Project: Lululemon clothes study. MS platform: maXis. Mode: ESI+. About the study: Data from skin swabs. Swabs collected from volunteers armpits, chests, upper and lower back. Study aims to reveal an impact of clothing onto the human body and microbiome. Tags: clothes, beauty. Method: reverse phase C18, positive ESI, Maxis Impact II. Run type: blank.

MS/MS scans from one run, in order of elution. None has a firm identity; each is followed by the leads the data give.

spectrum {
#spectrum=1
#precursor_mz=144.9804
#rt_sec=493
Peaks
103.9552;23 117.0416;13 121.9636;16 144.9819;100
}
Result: Likely inorganic or metal-containing ion. This scan alone may not settle the call.

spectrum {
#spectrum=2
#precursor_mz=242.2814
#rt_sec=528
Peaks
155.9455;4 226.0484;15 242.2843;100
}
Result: Tentative composition C16H36N+. This scan alone may not settle the call.

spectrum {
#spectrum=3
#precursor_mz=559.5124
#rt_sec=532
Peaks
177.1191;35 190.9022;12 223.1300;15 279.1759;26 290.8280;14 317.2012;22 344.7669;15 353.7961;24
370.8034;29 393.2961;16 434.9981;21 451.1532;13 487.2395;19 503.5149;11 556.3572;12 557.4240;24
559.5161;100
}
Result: Tentative composition C34H68N2NaO2+. Another ion of the same compound would help confirm this. Much of the strong signal is not assigned to this ion.

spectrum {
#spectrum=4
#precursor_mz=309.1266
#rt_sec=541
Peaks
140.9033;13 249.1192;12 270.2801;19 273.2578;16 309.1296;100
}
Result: Tentative composition C14H22NaO6+. Another ion of the same compound would help confirm this.

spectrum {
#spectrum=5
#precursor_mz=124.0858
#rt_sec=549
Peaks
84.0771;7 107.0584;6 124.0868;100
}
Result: Composition C6H10N3+; not identified further. This scan alone may not settle the call.

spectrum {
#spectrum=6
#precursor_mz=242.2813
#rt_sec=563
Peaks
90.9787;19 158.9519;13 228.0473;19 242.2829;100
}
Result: Tentative composition C16H36N+. This scan alone may not settle the call.

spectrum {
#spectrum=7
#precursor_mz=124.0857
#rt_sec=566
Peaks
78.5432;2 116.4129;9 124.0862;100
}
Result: Composition C6H10N3+; not identified further. This scan alone may not settle the call.

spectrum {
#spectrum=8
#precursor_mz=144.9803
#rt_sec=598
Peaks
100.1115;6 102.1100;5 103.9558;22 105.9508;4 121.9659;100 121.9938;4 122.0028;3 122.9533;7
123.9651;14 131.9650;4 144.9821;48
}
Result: Likely inorganic or metal-containing ion.

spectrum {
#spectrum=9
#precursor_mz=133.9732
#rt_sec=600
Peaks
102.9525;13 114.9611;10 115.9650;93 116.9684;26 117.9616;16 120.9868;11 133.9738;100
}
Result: Likely inorganic or metal-containing ion. This scan alone may not settle the call.

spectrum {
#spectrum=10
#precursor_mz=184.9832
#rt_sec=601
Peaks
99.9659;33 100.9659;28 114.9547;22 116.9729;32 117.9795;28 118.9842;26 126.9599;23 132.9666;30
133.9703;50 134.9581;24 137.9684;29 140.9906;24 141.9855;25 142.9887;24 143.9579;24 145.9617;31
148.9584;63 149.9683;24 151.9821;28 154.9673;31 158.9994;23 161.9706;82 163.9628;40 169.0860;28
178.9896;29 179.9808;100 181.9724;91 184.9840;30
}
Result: Likely inorganic or metal-containing ion. This scan alone may not settle the call.
